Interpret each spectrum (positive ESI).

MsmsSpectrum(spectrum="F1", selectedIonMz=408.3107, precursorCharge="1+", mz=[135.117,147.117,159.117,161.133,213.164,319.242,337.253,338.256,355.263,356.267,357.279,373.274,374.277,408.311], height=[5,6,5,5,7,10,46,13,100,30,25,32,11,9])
[M+NH4]+ of C24H38O4; a weak lead is 7alpha-hydroxy-3-oxo-5beta-cholan-24-oate, CC(CCC(=O)O)C1CCC2C3C(O)CC4CC(=O)CCC4(C)C3CCC12C or something close to it. Likely class: Steroids and steroid derivatives. Elutes at 298 s.
Chance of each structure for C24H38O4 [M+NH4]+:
  7alpha-hydroxy-3-oxo-5beta-cholan-24-oate, CC(CCC(=O)O)C1CCC2C3C(O)CC4CC(=O)CCC4(C)C3CCC12C 0.42
  12alpha-hydroxy-3-oxo-5beta-cholan-24-oate, CC(CCC(=O)O)C1CCC2C3CCC4CC(=O)CCC4(C)C3CC(O)C12C 0.24
  3beta-Hydroxy-11-oxo-5beta-cholan-24-oic Acid, CC(CCC(=O)O)C1CCC2C3CCC4CC(O)CCC4(C)C3C(=O)CC12C 0.06
  CC(CCC(=O)O)C1CCC2C3CC(=O)C4CC(O)CCC4(C)C3CCC12C 0.05
  none of these 0.23
Annotated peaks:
  135.117: C10H15+
  147.117: C11H15+
  159.117: C12H15+
  161.133: C12H17+
  213.164: C16H21+
  319.242: C24H31+ (loss of H11NO4)
  337.253: C24H33O+ (loss of H9NO3)
  355.263: C24H35O2+ (loss of 2 H2O + NH3)
  373.274: C24H37O3+ (loss of H2O + NH3)
  408.311: C24H42NO4+ precursor

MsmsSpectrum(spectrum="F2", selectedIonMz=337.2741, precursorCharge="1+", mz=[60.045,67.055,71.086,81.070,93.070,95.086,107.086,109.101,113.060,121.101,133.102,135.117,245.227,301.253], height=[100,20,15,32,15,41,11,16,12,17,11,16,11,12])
C21H37O3+; most likely C21H36O3 as [M+H]+. No structure assigned. Elutes at 298 s.
Chance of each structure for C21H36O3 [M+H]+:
  Pregnanetriol, CC(O)C1(O)CCC2C3CCC4CC(O)CCC4(C)C3CCC21C 0.11
  none of these 0.89
Annotated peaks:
  67.055: C5H7+
  71.086: C5H11+
  81.070: C6H9+
  93.070: C7H9+
  95.086: C7H11+
  107.086: C8H11+
  109.101: C8H13+
  113.060: C6H9O2+
  121.101: C9H13+
  133.102: C10H13+
  135.117: C10H15+
  245.227: C18H29+ (loss of C3H8O3)
  301.253: C21H33O+ (loss of 2 H2O)

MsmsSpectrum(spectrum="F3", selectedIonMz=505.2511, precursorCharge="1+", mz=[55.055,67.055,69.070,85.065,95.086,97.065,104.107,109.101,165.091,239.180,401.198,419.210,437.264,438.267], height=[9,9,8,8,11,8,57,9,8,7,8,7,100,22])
Low-mass fragments fit 165.091 C10H13O2+, 109.101 C8H13+, 104.107 C5H14NO+, 97.065 C6H9O+, 95.086 C7H11+, 85.065 C5H9O+, 69.070 C5H9+, 67.055 C5H7+, 55.055 C4H7+. Commonly read as 104.107 (choline), though other structures fit. Elutes at 300 s.

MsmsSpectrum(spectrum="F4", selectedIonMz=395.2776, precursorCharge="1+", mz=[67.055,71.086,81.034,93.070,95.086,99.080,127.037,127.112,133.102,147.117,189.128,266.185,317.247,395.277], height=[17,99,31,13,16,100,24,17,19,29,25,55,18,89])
Low-mass fragments fit 147.117 C11H15+, 133.102 C10H13+, 127.112 C8H15O+, 99.080 C6H11O+, 95.086 C7H11+, 93.070 C7H9+, 81.034 C5H5O+, 71.086 C5H11+, 67.055 C5H7+. Elutes at 296 s.

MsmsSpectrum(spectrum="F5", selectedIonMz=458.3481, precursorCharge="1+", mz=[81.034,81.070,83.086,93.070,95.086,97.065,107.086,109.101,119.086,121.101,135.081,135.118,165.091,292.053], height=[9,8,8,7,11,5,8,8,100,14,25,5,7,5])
Ion formula probably C25H48NO6+. The call may need more than this one scan. Elutes at 295 s.
Chance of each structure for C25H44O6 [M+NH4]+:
  CCCCCCC(C)(C)c1ccc(OCCOCCOCCOCCOCCO)cc1 0.13
  CCCCCCCCCc1ccc(OCCOCCOCCOCCOCCO)cc1 0.11
  none of these 0.76
Annotated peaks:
  81.034: C5H5O+
  81.070: C6H9+
  83.086: C6H11+
  93.070: C7H9+
  95.086: C7H11+
  97.065: C6H9O+
  107.086: C8H11+
  109.101: C8H13+
  119.086: C9H11+
  121.101: C9H13+
  135.081: C9H11O+
  135.118: C10H15+
  165.091: C10H13O2+

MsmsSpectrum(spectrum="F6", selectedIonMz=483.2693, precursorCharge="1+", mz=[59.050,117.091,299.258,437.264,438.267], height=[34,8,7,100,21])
Ranked ion formulas (unconfirmed): C24H39N2O8+, score 0.59. The first would be C24H38N2O8 as [M+H]+. Under C24H39N2O8+: assigned ions: 437.264 C23H37N2O6+, 299.258 C18H35O3+, 117.091 C6H13O2+, 59.050 C3H7O+. Mass differences fit CH2O2 to 437.264. Elutes at 300 s.

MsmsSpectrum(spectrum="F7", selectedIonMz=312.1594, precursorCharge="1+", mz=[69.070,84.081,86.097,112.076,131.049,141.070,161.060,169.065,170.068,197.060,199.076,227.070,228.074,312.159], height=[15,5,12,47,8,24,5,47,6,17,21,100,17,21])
Likely Piperettine, O=C(C=CC=CC=Cc1ccc2c(c1)OCO2)N1CCCCC1 (C19H21NO3, [M+H]+). Likely class: Benzodioxoles. Elutes at 300 s.
Chance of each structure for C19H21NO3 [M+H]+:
  Piperettine, O=C(C=CC=CC=Cc1ccc2c(c1)OCO2)N1CCCCC1 0.71
  none of these 0.29
Annotated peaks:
  69.070: C5H9+
  84.081: C5H10N+ tetrahydropyridinium (piperidine type)
  86.097: C5H12N+
  112.076: C6H10NO+
  131.049: C9H7O+
  141.070: C11H9+
  161.060: C10H9O2+
  169.065: C12H9O+
  197.060: C13H9O2+
  199.076: C13H11O2+
  227.070: C14H11O3+ (loss of C5H11N)
  312.159: C19H22NO3+ precursor

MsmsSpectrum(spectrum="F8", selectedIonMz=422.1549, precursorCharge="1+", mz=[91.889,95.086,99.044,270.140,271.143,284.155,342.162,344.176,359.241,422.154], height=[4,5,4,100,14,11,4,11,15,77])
Ion formula probably C20H25FN3O4S+. Likely class: Organonitrogen compounds. Elutes at 298 s.
Chance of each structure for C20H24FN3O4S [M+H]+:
  CC(C)c1nc(N(C)S(C)(=O)=O)nc(-c2ccc(F)cc2)c1C=CC1OCCO1 0.15
  CCOC(=O)C=Cc1c(-c2ccc(F)cc2)nc(N(C)S(C)(=O)=O)nc1C(C)C 0.07
  none of these 0.78
Annotated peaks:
  95.086: C7H11+
  99.044: C5H7O2+
  270.140: C16H17FN3+
  284.155: C17H19FN3+
  342.162: C19H21FN3O2+ (loss of CH4O2S)
  344.176: C19H23FN3O2+ (loss of CH2O2S)
  422.154: C20H25FN3O4S+ precursor
